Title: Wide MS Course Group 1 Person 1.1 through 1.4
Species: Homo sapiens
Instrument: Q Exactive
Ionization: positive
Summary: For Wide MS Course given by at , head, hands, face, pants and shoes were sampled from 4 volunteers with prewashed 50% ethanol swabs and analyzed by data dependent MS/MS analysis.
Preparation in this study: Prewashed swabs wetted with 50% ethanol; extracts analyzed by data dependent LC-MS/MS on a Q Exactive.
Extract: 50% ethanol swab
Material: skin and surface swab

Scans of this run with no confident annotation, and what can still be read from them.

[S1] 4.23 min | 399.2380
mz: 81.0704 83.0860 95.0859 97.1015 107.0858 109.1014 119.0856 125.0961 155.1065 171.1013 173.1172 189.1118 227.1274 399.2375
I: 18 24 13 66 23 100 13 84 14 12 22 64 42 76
annotation: [C6H9+] [C6H11+] [C7H11+] [C7H13+] [C8H11+] [C8H13+] [C9H11+] [C8H13O+] [C9H15O2+] [C9H15O3+] [C9H17O3+] [C9H17O4+] [C12H19O4+] [C21H35O7+ (precursor)]
What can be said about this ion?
Ion C21H35O7+, likely [M+H]+ of C21H34O7; structure open. Confidence 0.73.

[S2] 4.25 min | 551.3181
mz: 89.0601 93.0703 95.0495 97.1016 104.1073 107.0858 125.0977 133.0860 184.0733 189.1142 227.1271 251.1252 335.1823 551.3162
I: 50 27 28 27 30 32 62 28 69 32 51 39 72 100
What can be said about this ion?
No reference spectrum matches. No confident formula. By mass alone: 133.0860 C6H13O3+, 107.0858 C8H11+, 104.1073 C5H14NO+, 97.1016 C7H13+, 95.0495 C6H7O+, 93.0703 C7H9+, 89.0601 C4H9O2+. Often a marker: 133.0860 (polyethylene glycol unit), 104.1073 (choline), 89.0601 (polyethylene glycol unit); isomers are possible.

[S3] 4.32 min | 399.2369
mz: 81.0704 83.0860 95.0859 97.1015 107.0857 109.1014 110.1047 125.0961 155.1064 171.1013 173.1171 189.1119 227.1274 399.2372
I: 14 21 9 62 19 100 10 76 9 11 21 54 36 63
annotation: [C6H9+] [C6H11+] [C7H11+] [C7H13+] [C8H11+] [C8H13+] - [C8H13O+] [C9H15O2+] [C9H15O3+] [C9H17O3+] [C9H17O4+] [C12H19O4+] [C21H35O7+ (precursor)]
Which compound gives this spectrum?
Ion C21H35O7+, likely [M+H]+ of C21H34O7; structure open. Confidence 0.73.

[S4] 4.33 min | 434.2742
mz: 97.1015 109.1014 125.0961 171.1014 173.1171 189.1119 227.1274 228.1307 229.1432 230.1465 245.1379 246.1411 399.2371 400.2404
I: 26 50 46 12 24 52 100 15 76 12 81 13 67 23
annotation: [C7H13+] [C8H13+] [C8H13O+] [C9H15O3+] [C9H17O3+] [C9H17O4+] [C12H19O4+] - [C12H21O4+] - [C12H21O5+] - [C21H35O7+ loss of H2O + NH3] -
What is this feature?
Ion C21H40NO8+, likely [M+NH4]+ of C21H36O8; structure open. Confidence 0.99.

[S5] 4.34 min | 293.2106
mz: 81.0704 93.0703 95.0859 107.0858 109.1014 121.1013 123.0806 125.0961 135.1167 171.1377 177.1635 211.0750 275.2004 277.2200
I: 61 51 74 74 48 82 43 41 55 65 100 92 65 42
annotation: [C6H9+] [C7H9+] [C7H11+] [C8H11+] [C8H13+] [C9H13+] [C8H11O+] [C8H13O+] [C10H15+] [C10H19O2+] [C13H21+] - [C18H27O2+ loss of H2O] -
Annotation?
Ion C18H29O3+, likely [M+H]+ of C18H28O3; structure open. Confidence 0.80.

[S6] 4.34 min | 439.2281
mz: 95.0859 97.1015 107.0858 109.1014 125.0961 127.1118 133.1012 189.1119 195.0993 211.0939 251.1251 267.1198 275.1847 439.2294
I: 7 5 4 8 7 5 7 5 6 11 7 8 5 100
annotation: [C7H11+] [C7H13+] [C8H11+] [C8H13+] [C8H13O+] [C8H15O+] [C10H13+] [C9H17O4+] [C9H16NaO3+] [C9H16NaO4+] [C12H20NaO4+] [C12H20NaO5+] [C14H27O5+] [C21H36NaO8+ (precursor)]
What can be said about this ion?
Ion C21H36NaO8+, likely [M+Na]+ of C21H36O8; structure open. This scan alone may not settle the call. Confidence 0.82.

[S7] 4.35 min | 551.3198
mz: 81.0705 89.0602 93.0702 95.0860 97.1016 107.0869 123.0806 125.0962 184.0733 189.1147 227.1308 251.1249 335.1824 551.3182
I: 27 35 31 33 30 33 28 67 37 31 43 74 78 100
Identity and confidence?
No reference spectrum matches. No confident formula. By mass alone: 125.0962 C8H13O+, 123.0806 C8H11O+, 97.1016 C7H13+, 95.0860 C7H11+, 93.0702 C7H9+, 89.0602 C4H9O2+, 81.0705 C6H9+. Often a marker: 89.0602 (polyethylene glycol unit); isomers are possible.

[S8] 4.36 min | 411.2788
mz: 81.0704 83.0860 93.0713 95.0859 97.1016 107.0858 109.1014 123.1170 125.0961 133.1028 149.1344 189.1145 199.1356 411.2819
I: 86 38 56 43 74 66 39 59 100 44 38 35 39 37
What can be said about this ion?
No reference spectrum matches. Candidate ion formulas, none certain: C26H36FN2O+, score 0.20. By mass alone: 125.0961 C8H13O+, 123.1170 C9H15+, 109.1014 C8H13+, 107.0858 C8H11+, 97.1016 C7H13+, 95.0859 C7H11+, 83.0860 C6H11+, 81.0704 C6H9+.

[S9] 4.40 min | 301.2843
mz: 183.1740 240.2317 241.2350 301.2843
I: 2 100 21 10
annotation: - [C15H30NO+ loss of C2H7NO] - [C17H37N2O2+ (precursor)]
Which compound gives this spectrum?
Likely lauramidopropyl dimethylamine oxide, CCCCCCCCCCCC(=O)NCCC[N+](C)(C)[O-] or a close isomer (C17H36N2O2, [M+H]+). Class: Fatty Acyls. Confidence 0.76.
Ranked candidates for C17H36N2O2 [M+H]+: lauramidopropyl dimethylamine oxide, CCCCCCCCCCCC(=O)NCCC[N+](C)(C)[O-] 0.76 | other 0.24

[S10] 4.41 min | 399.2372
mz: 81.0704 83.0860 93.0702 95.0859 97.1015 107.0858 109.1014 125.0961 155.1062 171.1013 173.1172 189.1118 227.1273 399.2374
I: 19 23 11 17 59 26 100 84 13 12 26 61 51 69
annotation: [C6H9+] [C6H11+] [C7H9+] [C7H11+] [C7H13+] [C8H11+] [C8H13+] [C8H13O+] [C9H15O2+] [C9H15O3+] [C9H17O3+] [C9H17O4+] [C12H19O4+] [C21H35O7+ (precursor)]
Which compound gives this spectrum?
Ion C21H35O7+, likely [M+H]+ of C21H34O7; structure open. Confidence 0.73.

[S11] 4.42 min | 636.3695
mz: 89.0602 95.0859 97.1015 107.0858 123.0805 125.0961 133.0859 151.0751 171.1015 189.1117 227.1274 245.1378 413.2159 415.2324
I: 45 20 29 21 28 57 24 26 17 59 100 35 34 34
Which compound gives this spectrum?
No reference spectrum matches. Candidate ion formulas, none certain: C29H54N3O12+, score 0.23. By mass alone: 171.1015 C9H15O3+, 133.0859 C6H13O3+, 125.0961 C8H13O+, 123.0805 C8H11O+, 107.0858 C8H11+, 97.1015 C7H13+, 95.0859 C7H11+, 89.0602 C4H9O2+. Often a marker: 133.0859 (polyethylene glycol unit), 89.0602 (polyethylene glycol unit); isomers are possible.

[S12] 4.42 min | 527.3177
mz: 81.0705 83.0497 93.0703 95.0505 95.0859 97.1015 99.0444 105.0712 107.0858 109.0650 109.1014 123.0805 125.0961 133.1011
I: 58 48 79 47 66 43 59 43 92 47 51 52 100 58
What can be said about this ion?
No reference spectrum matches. No confident formula. By mass alone: 133.1011 C10H13+, 125.0961 C8H13O+, 123.0805 C8H11O+, 109.1014 C8H13+, 109.0650 C7H9O+, 107.0858 C8H11+, 99.0444 C5H7O2+, 97.1015 C7H13+, 95.0859 C7H11+, 93.0703 C7H9+, 83.0497 C5H7O+, 81.0705 C6H9+.

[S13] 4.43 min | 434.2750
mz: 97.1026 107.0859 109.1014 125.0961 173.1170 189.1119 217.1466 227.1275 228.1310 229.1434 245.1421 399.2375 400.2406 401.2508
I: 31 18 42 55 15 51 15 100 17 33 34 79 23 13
annotation: - [C8H11+] [C8H13+] [C8H13O+] [C9H17O3+] [C9H17O4+] [C14H19NO+•] [C12H19O4+] - [C12H21O4+] - [C21H35O7+ loss of H2O + NH3] - -
What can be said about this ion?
Ion C21H40NO8+, likely [M+NH4]+ of C21H36O8; structure open. Confidence 0.98.

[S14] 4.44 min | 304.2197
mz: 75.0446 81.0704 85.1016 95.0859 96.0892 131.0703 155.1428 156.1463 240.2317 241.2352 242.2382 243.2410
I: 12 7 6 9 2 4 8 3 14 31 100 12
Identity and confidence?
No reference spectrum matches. No confident formula. By mass alone: 95.0859 C7H11+, 85.1016 C6H13+, 81.0704 C6H9+, 75.0446 C3H7O2+.

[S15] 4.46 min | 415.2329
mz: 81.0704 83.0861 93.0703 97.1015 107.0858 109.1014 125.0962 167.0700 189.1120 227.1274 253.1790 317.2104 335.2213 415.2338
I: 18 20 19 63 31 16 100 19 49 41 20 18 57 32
annotation: [C6H9+] [C6H11+] [C7H9+] [C7H13+] [C8H11+] [C8H13+] [C8H13O+] [C9H11O3+] [C9H17O4+] [C12H19O4+] [C15H25O3+] [C20H29O3+ loss of CH6O5] [C20H31O4+ loss of CH4O4] [C21H35O8+ (precursor)]
Identity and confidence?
The ion is C21H35O8+. This scan alone may not settle the call. Confidence 0.91.

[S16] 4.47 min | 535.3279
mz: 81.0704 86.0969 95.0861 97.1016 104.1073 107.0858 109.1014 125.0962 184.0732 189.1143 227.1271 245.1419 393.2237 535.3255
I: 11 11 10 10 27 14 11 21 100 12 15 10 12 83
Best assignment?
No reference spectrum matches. No confident formula. By mass alone: 125.0962 C8H13O+, 109.1014 C8H13+, 107.0858 C8H11+, 104.1073 C5H14NO+, 97.1016 C7H13+, 95.0861 C7H11+, 86.0969 C5H12N+, 81.0704 C6H9+. Often a marker: 104.1073 (choline); isomers are possible.

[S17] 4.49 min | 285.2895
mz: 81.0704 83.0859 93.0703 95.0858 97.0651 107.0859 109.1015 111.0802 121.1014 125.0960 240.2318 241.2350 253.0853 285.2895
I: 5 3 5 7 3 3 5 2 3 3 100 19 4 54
annotation: [C6H9+] - [C7H9+] [C7H11+] - - [C8H13+] - - - [C15H30NO+ loss of C2H7N] - - [C17H37N2O+ (precursor)]
Annotation?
Likely N-[3-(Dimethylamino)propyl]dodecanamide, CCCCCCCCCCCC(=O)NCCCN(C)C or a close isomer (C17H36N2O, [M+H]+). Class: Fatty Acyls. Confidence 0.86.
Ranked candidates for C17H36N2O [M+H]+: N-[3-(Dimethylamino)propyl]dodecanamide, CCCCCCCCCCCC(=O)NCCCN(C)C 0.86 | other 0.14

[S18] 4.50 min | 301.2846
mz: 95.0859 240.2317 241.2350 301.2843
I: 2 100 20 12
annotation: - [C15H30NO+ loss of C2H7NO] - [C17H37N2O2+ (precursor)]
Which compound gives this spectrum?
Likely lauramidopropyl dimethylamine oxide, CCCCCCCCCCCC(=O)NCCC[N+](C)(C)[O-] or a close isomer (C17H36N2O2, [M+H]+). Class: Fatty Acyls. Confidence 0.76.
Ranked candidates for C17H36N2O2 [M+H]+: lauramidopropyl dimethylamine oxide, CCCCCCCCCCCC(=O)NCCC[N+](C)(C)[O-] 0.76 | other 0.24

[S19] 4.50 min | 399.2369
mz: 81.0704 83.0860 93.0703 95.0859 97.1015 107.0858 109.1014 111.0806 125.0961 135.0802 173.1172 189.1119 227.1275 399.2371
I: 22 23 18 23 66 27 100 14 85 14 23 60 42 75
annotation: [C6H9+] [C6H11+] [C7H9+] [C7H11+] [C7H13+] [C8H11+] [C8H13+] [C7H11O+] [C8H13O+] [C9H11O+] [C9H17O3+] [C9H17O4+] [C12H19O4+] [C21H35O7+ (precursor)]
Annotation?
Ion C21H35O7+, likely [M+H]+ of C21H34O7; structure open. Confidence 0.72.

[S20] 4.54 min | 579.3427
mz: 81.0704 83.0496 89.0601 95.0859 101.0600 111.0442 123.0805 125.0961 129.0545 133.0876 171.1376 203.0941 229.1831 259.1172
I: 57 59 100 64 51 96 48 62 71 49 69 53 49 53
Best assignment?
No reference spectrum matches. No confident formula. By mass alone: 129.0545 C6H9O3+, 125.0961 C8H13O+, 123.0805 C8H11O+, 111.0442 C6H7O2+, 101.0600 C5H9O2+, 95.0859 C7H11+, 89.0601 C4H9O2+, 83.0496 C5H7O+, 81.0704 C6H9+. Often a marker: 89.0601 (polyethylene glycol unit); isomers are possible.

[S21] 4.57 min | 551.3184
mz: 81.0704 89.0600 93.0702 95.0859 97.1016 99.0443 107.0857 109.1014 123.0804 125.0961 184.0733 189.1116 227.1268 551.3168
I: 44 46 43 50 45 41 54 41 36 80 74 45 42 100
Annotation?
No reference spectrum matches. No confident formula. By mass alone: 125.0961 C8H13O+, 123.0804 C8H11O+, 109.1014 C8H13+, 107.0857 C8H11+, 99.0443 C5H7O2+, 97.1016 C7H13+, 95.0859 C7H11+, 93.0702 C7H9+, 89.0600 C4H9O2+, 81.0704 C6H9+. Often a marker: 89.0600 (polyethylene glycol unit); isomers are possible.

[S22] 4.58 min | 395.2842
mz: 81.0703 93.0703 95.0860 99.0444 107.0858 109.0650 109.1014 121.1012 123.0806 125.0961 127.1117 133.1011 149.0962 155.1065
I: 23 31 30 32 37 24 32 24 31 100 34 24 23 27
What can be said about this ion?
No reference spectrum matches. No confident formula. By mass alone: 155.1065 C9H15O2+, 149.0962 C10H13O+, 133.1011 C10H13+, 127.1117 C8H15O+, 125.0961 C8H13O+, 123.0806 C8H11O+, 121.1012 C9H13+, 109.1014 C8H13+, 109.0650 C7H9O+, 107.0858 C8H11+, 99.0444 C5H7O2+, 95.0860 C7H11+, 93.0703 C7H9+, 81.0703 C6H9+.

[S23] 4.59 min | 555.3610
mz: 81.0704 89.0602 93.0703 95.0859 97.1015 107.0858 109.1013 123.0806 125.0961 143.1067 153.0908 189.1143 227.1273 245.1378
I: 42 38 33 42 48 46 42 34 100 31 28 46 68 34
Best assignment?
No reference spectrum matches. Candidate ion formulas, none certain: C27H52N2NaO8+, score 0.19. By mass alone: 143.1067 C8H15O2+, 125.0961 C8H13O+, 123.0806 C8H11O+, 109.1013 C8H13+, 107.0858 C8H11+, 97.1015 C7H13+, 95.0859 C7H11+, 93.0703 C7H9+, 89.0602 C4H9O2+, 81.0704 C6H9+. Often a marker: 89.0602 (polyethylene glycol unit); isomers are possible.

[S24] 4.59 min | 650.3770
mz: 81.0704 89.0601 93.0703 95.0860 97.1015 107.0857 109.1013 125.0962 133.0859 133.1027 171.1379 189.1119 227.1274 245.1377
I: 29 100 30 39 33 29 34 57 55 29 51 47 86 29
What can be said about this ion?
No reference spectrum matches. No confident formula. By mass alone: 171.1379 C10H19O2+, 133.0859 C6H13O3+, 125.0962 C8H13O+, 109.1013 C8H13+, 107.0857 C8H11+, 97.1015 C7H13+, 95.0860 C7H11+, 93.0703 C7H9+, 89.0601 C4H9O2+, 81.0704 C6H9+. Often a marker: 133.0859 (polyethylene glycol unit), 89.0601 (polyethylene glycol unit); isomers are possible.

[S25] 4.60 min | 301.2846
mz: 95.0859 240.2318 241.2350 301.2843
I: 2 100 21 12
annotation: - [C15H30NO+ loss of C2H7NO] - [C17H37N2O2+ (precursor)]
What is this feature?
Likely lauramidopropyl dimethylamine oxide, CCCCCCCCCCCC(=O)NCCC[N+](C)(C)[O-] or a close isomer (C17H36N2O2, [M+H]+). Class: Fatty Acyls. Confidence 0.76.
Ranked candidates for C17H36N2O2 [M+H]+: lauramidopropyl dimethylamine oxide, CCCCCCCCCCCC(=O)NCCC[N+](C)(C)[O-] 0.76 | other 0.24

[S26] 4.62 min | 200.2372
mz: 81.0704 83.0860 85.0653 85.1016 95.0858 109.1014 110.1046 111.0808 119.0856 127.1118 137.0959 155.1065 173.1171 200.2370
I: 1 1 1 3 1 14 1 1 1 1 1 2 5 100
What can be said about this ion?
Tentative composition C13H30N+.

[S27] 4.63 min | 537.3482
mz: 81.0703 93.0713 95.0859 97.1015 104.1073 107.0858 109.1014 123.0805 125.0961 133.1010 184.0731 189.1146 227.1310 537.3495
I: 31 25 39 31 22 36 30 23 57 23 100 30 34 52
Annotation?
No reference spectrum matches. No confident formula. By mass alone: 133.1010 C10H13+, 125.0961 C8H13O+, 123.0805 C8H11O+, 109.1014 C8H13+, 107.0858 C8H11+, 104.1073 C5H14NO+, 97.1015 C7H13+, 95.0859 C7H11+, 81.0703 C6H9+. Often a marker: 104.1073 (choline); isomers are possible.

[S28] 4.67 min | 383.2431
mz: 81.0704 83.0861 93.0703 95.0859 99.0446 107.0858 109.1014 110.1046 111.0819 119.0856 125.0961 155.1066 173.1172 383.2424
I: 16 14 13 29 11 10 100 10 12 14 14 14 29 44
annotation: [C6H9+] [C6H11+] [C7H9+] [C7H11+] [C5H7O2+] [C8H11+] [C8H13+] - - [C9H11+] [C8H13O+] [C9H15O2+] [C9H17O3+] [C21H35O6+ (precursor)]
What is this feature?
Tentative composition C21H35O6+. Confidence 0.73.

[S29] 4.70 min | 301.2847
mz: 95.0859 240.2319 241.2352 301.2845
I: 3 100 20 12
annotation: - [C15H30NO+ loss of C2H7NO] - [C17H37N2O2+ (precursor)]
What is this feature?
Likely lauramidopropyl dimethylamine oxide, CCCCCCCCCCCC(=O)NCCC[N+](C)(C)[O-] or a close isomer (C17H36N2O2, [M+H]+). Class: Fatty Acyls. Confidence 0.76.
Ranked candidates for C17H36N2O2 [M+H]+: lauramidopropyl dimethylamine oxide, CCCCCCCCCCCC(=O)NCCC[N+](C)(C)[O-] 0.76 | other 0.24
